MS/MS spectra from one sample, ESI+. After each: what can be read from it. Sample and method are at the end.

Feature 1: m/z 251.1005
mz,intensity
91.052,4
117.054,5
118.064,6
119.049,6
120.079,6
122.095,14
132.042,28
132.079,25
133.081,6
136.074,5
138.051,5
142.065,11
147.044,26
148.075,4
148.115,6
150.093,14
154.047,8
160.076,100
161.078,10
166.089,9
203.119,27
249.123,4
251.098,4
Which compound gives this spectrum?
Ion formula probably C10H16N2NaO4+. Another ion of the same compound would help confirm this. Confidence 0.62. Eluted at 0.7 min.
Assigned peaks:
251.098 precursor
160.076 C10H10NO+ (H6NNaO3 lost)
154.047 C5H9NNaO3+ (C5H7NO lost)
148.075 C9H10NO+ (CH6NNaO3 lost)
147.044 C9H7O2+ (CH9N2NaO2 lost)
136.074 C6H11NNaO+ (C4H5NO3 lost)
132.079 C7H11NNa+ (C3H5NO4 lost)
132.042 C6H7NNaO+ (C4H9NO3 lost)
119.049 C8H7O+ (C2H9N2NaO3 lost)
117.054 C5H9O3+ (C5H7N2NaO lost)

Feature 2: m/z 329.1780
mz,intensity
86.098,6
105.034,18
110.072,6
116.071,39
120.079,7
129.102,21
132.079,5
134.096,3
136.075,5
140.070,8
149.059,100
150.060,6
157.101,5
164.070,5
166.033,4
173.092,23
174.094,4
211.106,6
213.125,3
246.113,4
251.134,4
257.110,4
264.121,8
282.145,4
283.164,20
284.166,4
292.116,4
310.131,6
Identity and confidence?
Low-mass fragments fit 173.092 C7H13N2O3+, 129.102 C6H13N2O+, 116.071 C5H10NO2+. No formula scored well. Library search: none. Eluted at 0.7 min.

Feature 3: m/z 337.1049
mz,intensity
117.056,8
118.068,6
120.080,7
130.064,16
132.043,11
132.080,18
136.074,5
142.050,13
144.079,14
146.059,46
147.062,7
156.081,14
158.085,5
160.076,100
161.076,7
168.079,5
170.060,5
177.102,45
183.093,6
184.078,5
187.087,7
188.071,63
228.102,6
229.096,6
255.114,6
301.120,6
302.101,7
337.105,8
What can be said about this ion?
Composition C18H18NaO5+; not identified further. Another ion of the same compound would help confirm this. Some main peaks are unassigned, so the spectrum may be mixed. Eluted at 0.8 min.

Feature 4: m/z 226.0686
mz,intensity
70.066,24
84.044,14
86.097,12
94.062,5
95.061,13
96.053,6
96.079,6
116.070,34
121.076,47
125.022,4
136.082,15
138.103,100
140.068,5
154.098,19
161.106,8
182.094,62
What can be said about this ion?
Low-mass fragments fit 121.076 C7H9N2+. No formula scored well. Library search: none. Eluted at 0.9 min.

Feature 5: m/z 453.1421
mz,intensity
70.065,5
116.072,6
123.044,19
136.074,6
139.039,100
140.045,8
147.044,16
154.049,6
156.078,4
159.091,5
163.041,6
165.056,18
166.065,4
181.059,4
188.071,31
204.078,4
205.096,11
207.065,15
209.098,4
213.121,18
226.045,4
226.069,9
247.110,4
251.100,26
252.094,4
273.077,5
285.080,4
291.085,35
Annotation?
Low-mass fragments fit 154.049 C7H8NO3+, 139.039 C7H7O3+, 123.044 C7H7O2+. No formula scored well. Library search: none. Eluted at 0.9 min.

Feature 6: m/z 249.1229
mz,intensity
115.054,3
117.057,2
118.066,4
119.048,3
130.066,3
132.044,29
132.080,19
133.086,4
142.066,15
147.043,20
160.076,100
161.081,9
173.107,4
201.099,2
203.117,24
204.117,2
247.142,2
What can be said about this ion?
Ion C13H17N2O3+, likely [M+H]+ of C13H16N2O3; structure open. Likely class: Indoles and derivatives. Confidence 0.87. Eluted at 1.0 min.
Assigned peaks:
203.117 C12H15N2O+ (CH2O2 lost)
160.076 C10H10NO+ (C3H7NO2 lost)
147.043 C9H7O2+ (C4H10N2O lost)
142.066 C10H8N+ (C3H9NO3 lost)
132.080 C9H10N+ (C4H7NO3 lost)
132.044 C8H6NO+ (C5H11NO2 lost)
Structure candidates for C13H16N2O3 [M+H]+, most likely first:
13% CC(NCCc1c[nH]c2ccc(O)cc12)C(=O)O
7% CC(O)C(=O)NCCc1c[nH]c2ccc(O)cc12 (in silico)
80% something else

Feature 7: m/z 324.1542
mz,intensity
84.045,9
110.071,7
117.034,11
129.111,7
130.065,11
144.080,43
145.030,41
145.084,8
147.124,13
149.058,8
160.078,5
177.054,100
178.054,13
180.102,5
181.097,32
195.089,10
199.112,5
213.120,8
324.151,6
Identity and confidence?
Ion C15H22N3O5+, likely [M+H]+ of C15H21N3O5; structure open. Confidence 0.87. Eluted at 1.0 min.
Assigned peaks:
199.112 C14H15O+ (CH7N3O4 lost)
195.089 C10H13NO3+•
181.097 C9H13N2O2+ (C6H9NO3 lost)
180.102 C10H14NO2+ (C5H8N2O3 lost)
177.054 C10H9O3+ (C5H13N3O2 lost)
144.080 C10H10N+ (C5H12N2O5 lost)
130.065 C9H8N+ (C6H14N2O5 lost)
117.034 C8H5O+
110.071 C5H8N3+
84.045 C4H6NO+
Structure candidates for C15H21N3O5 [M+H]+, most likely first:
22% O=C1CCC(C(=O)N2CCCC2C(=O)N2CCCC2C(=O)O)N1 (in silico)
78% something else

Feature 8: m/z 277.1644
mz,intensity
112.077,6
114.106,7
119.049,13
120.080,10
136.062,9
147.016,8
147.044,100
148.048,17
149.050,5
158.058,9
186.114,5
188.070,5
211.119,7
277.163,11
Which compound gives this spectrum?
[M+H]+ of C14H20N4O2, probably Coumaroyl agmatine, NC(N)=NCCCCNC(=O)C=Cc1ccc(O)cc1. Confidence 0.79. Eluted at 1.1 min.
Assigned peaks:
277.163 precursor
211.119 C9H15N4O2+ (C5H6 lost)
188.070 C11H10NO2+ (C3H11N3 lost)
147.044 C9H7O2+ coumaroyl acylium
119.049 C8H7O+ (piece *C=Cc1ccc(O)cc1)
Structure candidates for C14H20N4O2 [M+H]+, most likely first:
79% Coumaroyl agmatine, NC(N)=NCCCCNC(=O)C=Cc1ccc(O)cc1
21% something else

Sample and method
Source given for the study: food metagenome
Instrument: maXis
Extract: ethanol-water
Material: beverage
Method: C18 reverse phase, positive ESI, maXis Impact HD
Title: GFOP - Food - Plate1-26;28
Keywords: Food, Global FoodOmics, GFOP, Beverage
